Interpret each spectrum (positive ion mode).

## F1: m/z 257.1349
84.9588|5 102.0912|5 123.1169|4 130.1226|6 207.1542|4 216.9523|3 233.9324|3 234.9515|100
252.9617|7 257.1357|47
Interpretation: Formula: undetermined. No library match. Eluted at 3.1 min.

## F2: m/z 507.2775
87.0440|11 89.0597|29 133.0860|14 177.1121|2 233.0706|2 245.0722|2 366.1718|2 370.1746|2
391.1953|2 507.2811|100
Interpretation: Low-mass fragments fit 89.0597 C4H9O2+, 87.0440 C4H7O2+. Formula: undetermined. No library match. Eluted at 3.2 min.

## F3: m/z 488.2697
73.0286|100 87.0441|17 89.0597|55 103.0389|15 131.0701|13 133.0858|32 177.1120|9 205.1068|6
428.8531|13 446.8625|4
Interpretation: Ion formula probably C20H42NO12+. Estimated probability 0.59. Eluted at 3.3 min.
Peak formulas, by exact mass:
  73.0286 C3H5O2+
  87.0441 C4H7O2+
  89.0597 C4H9O2+
  103.0389 C4H7O3+
  131.0701 C6H11O3+
  177.1120 C8H17O4+
  205.1068 C9H17O5+
Ranked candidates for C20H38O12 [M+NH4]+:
  0.12 O=COCCOCCOCCOCCOCCOCCOCCOCCOCCOC=O (in silico)
  0.07 O=C(O)CCOCCOCCOCCOCCOCCOCCOCCOCCC(=O)O
  0.81 other

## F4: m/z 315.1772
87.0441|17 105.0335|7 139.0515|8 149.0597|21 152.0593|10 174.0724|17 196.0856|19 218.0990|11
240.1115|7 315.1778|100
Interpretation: Low-mass fragments fit 87.0441 C4H7O2+. Formula: undetermined. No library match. Eluted at 3.4 min.

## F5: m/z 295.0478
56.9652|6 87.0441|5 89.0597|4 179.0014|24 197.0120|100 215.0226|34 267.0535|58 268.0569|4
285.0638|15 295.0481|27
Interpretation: Reads as metal adduct ion. Estimated probability 0.83. Eluted at 3.4 min.

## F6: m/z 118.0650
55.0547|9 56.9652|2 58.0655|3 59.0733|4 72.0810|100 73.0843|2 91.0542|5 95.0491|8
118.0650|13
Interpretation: Ion formula C8H8N+; adduct and structure open. Some main peaks are unassigned, so the spectrum may be mixed. Eluted at 3.4 min.

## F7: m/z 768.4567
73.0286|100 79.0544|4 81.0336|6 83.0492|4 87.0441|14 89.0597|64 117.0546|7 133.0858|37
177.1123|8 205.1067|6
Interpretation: Ion C33H70NO18+, likely [M+NH4]+ of C33H66O18; structure open. Estimated probability 0.76. Eluted at 3.6 min.
Peak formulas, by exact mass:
  73.0286 C3H5O2+
  79.0544 C6H7+
  81.0336 C5H5O+
  83.0492 C5H7O+
  87.0441 C4H7O2+
  89.0597 C4H9O2+
  117.0546 C5H9O3+
  177.1123 C8H17O4+
  205.1067 C9H17O5+
Ranked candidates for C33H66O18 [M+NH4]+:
  0.20 O=C(O)CCOCCOCCOCCOCCOCCOCCOCCOCCOCCOCCOCCOCCOCCOCCOCCO
  0.11 COC(=O)COCCOCCOCCOCCOCCOCCOCCOCCOCCOCCOCCOCCOCCOCCOCCO
  0.09 O=COCCOCCOCCOCCOCCOCCOCCOCCOCCOCCOCCOCCOCCOCCOCCOCCO (in silico)
  0.60 other

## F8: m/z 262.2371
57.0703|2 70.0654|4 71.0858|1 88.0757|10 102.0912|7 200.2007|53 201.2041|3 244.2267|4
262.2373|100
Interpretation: [M+H]+ of C14H31NO3, probably 2-[2-(2-hydroxyethoxy)ethyl-octylamino]ethanol, CCCCCCCCN(CCO)CCOCCO. Likely class: Organonitrogen compounds. Estimated probability 0.70. Eluted at 3.6 min.
Peak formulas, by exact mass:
  70.0654 C4H8N+
  88.0757 C4H10NO+
  102.0912 C5H12NO+
  200.2007 C12H26NO+ (*CCN(CCO)CCCCCCCC)
  244.2267 C14H30NO2+ loss of H2O
  262.2373 C14H32NO3+ (precursor)
Ranked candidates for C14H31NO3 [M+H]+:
  0.70 2-[2-(2-hydroxyethoxy)ethyl-octylamino]ethanol, CCCCCCCCN(CCO)CCOCCO
  0.30 other

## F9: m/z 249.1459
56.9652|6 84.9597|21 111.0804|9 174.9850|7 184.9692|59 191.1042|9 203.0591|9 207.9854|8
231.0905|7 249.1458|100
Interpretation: Low-mass fragments fit 111.0804 C7H11O+. Formula: undetermined. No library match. Eluted at 3.7 min.

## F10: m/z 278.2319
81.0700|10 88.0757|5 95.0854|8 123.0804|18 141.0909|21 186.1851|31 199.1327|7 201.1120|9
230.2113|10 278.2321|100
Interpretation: Ion formula probably C14H32NO4+. This scan alone may not settle the call. Estimated probability 0.73. Eluted at 3.7 min.
Peak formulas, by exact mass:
  81.0700 C6H9+
  88.0757 C4H10NO+
  95.0854 C7H11+
  123.0804 C8H11O+
  141.0909 C8H13O2+
  186.1851 C11H24NO+ loss of C3H8O3
  230.2113 C13H28NO2+ loss of CH4O2
  278.2321 C14H32NO4+ (precursor)

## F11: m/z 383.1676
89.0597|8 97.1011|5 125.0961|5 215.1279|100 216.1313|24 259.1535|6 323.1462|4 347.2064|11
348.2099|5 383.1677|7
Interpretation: Ion formula probably C17H28NaO8+. This scan alone may not settle the call. Estimated probability 0.81. Eluted at 3.8 min.
Peak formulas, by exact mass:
  89.0597 C4H9O2+
  97.1011 C7H13+
  125.0961 C8H13O+
  215.1279 C11H19O4+
  259.1535 C13H23O5+
  383.1677 C17H28NaO8+ (precursor)

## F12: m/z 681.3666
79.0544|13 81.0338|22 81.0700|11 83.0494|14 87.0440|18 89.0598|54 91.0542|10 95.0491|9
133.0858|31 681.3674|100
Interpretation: Ion C30H58NaO15+, likely [M+Na]+ of C30H58O15; structure open. Another ion of the same compound would help confirm this. Estimated probability 0.86. Eluted at 4.0 min.
Peak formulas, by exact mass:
  79.0544 C6H7+
  81.0338 C5H5O+
  81.0700 C6H9+
  83.0494 C5H7O+
  87.0440 C4H7O2+
  89.0598 C4H9O2+
  91.0542 C7H7+
  95.0491 C6H7O+
  681.3674 C30H58NaO15+ (precursor)

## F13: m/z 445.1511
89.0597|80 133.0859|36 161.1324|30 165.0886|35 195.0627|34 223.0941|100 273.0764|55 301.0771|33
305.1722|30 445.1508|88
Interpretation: Low-mass fragments fit 161.1324 C12H17+, 89.0597 C4H9O2+. Formula: undetermined. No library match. Eluted at 4.0 min.

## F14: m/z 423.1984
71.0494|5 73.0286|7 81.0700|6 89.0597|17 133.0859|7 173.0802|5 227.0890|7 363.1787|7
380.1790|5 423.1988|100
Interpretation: Ion C20H32NaO8+, likely [M+Na]+ of C20H32O8; structure open. Estimated probability 0.80. Eluted at 4.1 min.
Peak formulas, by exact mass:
  71.0494 C4H7O+
  73.0286 C3H5O2+
  81.0700 C6H9+
  89.0597 C4H9O2+
  173.0802 C8H13O4+
  227.0890 C9H16NaO5+
  363.1787 C18H28NaO6+ loss of C2H4O2
  380.1790 C18H29NaO7+•
  423.1988 C20H32NaO8+ (precursor)

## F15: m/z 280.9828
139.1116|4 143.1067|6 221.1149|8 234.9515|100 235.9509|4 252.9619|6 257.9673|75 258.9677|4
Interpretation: Reads as inorganic or metal-containing ion. Estimated probability 0.80. Eluted at 4.2 min.

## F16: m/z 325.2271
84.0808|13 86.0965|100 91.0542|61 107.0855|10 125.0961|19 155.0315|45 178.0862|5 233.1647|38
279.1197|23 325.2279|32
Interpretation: [M]+ of C21H29N2O, probably Denatonium, CC[N+](CC)(CC(=O)Nc1c(C)cccc1C)Cc1ccccc1. Likely class: Carboxylic acids and derivatives. Estimated probability 0.85. Eluted at 4.2 min.
Peak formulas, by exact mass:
  84.0808 C5H10N+
  86.0965 C5H12N+
  91.0542 C7H7+ benzyl/tropylium
  107.0855 C8H11+ (*c1c(C)cccc1C)
  125.0961 C8H13O+
  233.1647 C14H21N2O+ loss of C7H8
  325.2279 C21H29N2O+ (precursor)
Ranked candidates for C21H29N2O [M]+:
  0.85 Denatonium, CC[N+](CC)(CC(=O)Nc1c(C)cccc1C)Cc1ccccc1
  0.15 other

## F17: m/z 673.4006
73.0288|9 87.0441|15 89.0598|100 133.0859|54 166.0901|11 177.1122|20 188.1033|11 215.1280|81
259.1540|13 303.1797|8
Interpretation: Ion formula probably C31H61O15+. Estimated probability 0.54. Eluted at 4.2 min.
Peak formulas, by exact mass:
  73.0288 C3H5O2+
  87.0441 C4H7O2+
  89.0598 C4H9O2+
  177.1122 C8H17O4+
  215.1280 C11H19O4+
  259.1540 C13H23O5+
  303.1797 C15H27O6+
Ranked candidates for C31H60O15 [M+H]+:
  0.21 O=C(O)CCCCCCCC(=O)OCCOCCOCCOCCOCCOCCOCCOCCOCCOCCOCCO (in silico)
  0.79 other

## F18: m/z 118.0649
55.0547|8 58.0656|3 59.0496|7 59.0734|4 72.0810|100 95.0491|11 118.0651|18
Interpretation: Ion formula C8H8N+; adduct and structure open. This scan alone may not settle the call. Some main peaks are unassigned, so the spectrum may be mixed. Eluted at 4.2 min.

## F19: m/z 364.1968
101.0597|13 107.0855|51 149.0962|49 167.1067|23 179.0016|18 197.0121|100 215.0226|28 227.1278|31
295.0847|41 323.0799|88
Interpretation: Ion formula C16H30NO8+; adduct and structure open. This scan alone may not settle the call. Eluted at 4.2 min.

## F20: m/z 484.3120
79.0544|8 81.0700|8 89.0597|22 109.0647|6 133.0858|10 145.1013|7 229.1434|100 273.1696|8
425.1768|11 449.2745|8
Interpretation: Ion C22H46NO10+, likely [M+NH4]+ of C22H42O10; structure open. Estimated probability 0.75. Eluted at 4.3 min.
Peak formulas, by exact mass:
  79.0544 C6H7+
  81.0700 C6H9+
  89.0597 C4H9O2+
  109.0647 C7H9O+
  145.1013 C11H13+
  229.1434 C12H21O4+
  449.2745 C22H41O9+ loss of H2O + NH3
Ranked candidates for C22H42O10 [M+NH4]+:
  0.12 bis[2-[2-(2-hydroxyethoxy)ethoxy]ethyl] decanedioate, O=C(CCCCCCCCC(=O)OCCOCCOCCO)OCCOCCOCCO
  0.06 O=C(O)CCCCCCCCC(=O)OCCOCCOCCOCCOCCOCCO (in silico)
  0.82 other

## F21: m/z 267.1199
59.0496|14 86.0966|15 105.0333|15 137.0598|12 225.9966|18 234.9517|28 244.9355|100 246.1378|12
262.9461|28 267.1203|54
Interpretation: Low-mass fragments fit 59.0496 C3H7O+. Formula: undetermined. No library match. Eluted at 4.3 min.

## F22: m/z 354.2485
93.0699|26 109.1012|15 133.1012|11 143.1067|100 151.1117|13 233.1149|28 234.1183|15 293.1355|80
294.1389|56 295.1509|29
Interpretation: Ion C16H36NO7+, likely [M+NH4]+ of C16H32O7; structure open. Eluted at 4.3 min.

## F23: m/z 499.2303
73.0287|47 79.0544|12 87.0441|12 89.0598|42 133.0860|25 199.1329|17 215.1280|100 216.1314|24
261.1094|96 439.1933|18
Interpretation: Ion formula probably C26H36NaO8+. Estimated probability 0.60. Eluted at 4.3 min.
Peak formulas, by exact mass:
  73.0287 C3H5O2+
  79.0544 C6H7+
  87.0441 C4H7O2+
  89.0598 C4H9O2+
  199.1329 C11H19O3+
  215.1280 C11H19O4+
  261.1094 C13H18NaO4+

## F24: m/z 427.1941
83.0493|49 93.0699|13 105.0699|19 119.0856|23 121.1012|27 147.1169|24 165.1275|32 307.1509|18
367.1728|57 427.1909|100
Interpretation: Losses from the precursor: C2H4O2 to 367.1728. Low-mass fragments fit 165.1275 C11H17O+, 147.1169 C11H15+, 121.1012 C9H13+, 119.0856 C9H11+, 105.0699 C8H9+, 93.0699 C7H9+, 83.0493 C5H7O+. Tentative formulas, best first: C19H32NaO9+ (97% of fragment height); C25H31O4S+ (90% of fragment height). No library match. Eluted at 4.4 min.

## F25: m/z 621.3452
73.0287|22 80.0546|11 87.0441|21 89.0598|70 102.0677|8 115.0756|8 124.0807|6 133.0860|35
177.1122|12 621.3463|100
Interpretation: Ion C28H54NaO13+, likely [M+Na]+ of C28H54O13; structure open. Another ion of the same compound would help confirm this. Estimated probability 0.71. Eluted at 4.4 min.
Peak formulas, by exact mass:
  73.0287 C3H5O2+
  87.0441 C4H7O2+
  89.0598 C4H9O2+
  115.0756 C6H11O2+
  177.1122 C8H17O4+
  621.3463 C28H54NaO13+ (precursor)

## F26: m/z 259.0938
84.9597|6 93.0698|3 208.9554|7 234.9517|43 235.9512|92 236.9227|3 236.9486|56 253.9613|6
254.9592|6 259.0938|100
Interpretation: Ion formula probably C13H16NaO4+. This spectrum alone may not be enough to confirm it. Some main peaks are unassigned, so the spectrum may be mixed. Eluted at 4.4 min.

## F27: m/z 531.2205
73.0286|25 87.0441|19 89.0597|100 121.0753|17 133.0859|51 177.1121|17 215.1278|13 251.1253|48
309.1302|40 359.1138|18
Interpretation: Low-mass fragments fit 89.0597 C4H9O2+, 87.0441 C4H7O2+, 73.0286 C3H5O2+. Formula: undetermined. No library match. Eluted at 4.4 min.

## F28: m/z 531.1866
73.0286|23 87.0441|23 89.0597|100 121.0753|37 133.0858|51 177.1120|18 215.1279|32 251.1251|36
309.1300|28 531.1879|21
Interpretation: Low-mass fragments fit 89.0597 C4H9O2+, 87.0441 C4H7O2+, 73.0286 C3H5O2+. Formula: undetermined. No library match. Eluted at 4.4 min.

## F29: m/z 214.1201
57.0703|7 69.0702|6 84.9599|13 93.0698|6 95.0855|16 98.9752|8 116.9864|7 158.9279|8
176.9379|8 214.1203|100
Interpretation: [M+Na]+ of C12H17NO; best candidate, uncertain: DEET, CCN(CC)C(=O)c1cccc(C)c1. Another ion of the same compound would help confirm this. Estimated probability 0.53. Eluted at 4.4 min.
Peak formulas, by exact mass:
  57.0703 C4H9+
  69.0702 C5H9+
  93.0698 C7H9+
  95.0855 C7H11+
  214.1203 C12H17NNaO+ (precursor)

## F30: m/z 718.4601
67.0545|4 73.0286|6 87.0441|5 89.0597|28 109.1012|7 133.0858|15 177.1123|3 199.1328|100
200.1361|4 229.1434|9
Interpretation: Ion C33H68NO15+, likely [M+NH4]+ of C33H64O15; structure open. Estimated probability 0.74. Eluted at 4.5 min.
Peak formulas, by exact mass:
  67.0545 C5H7+
  73.0286 C3H5O2+
  87.0441 C4H7O2+
  89.0597 C4H9O2+
  109.1012 C8H13+
  199.1328 C11H19O3+
  229.1434 C12H21O4+

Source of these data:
Organism or sample type: Homo sapiens
Acquired on: Q Exactive
Study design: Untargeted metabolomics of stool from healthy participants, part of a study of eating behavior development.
Clinical group: healthy
Extract: ethanol-water (9:1)
Method: C18 RP-UHPLC, Q Exactive, positive mode
Material: stool
Title: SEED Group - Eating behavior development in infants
Tags: Metabolomics
MassIVE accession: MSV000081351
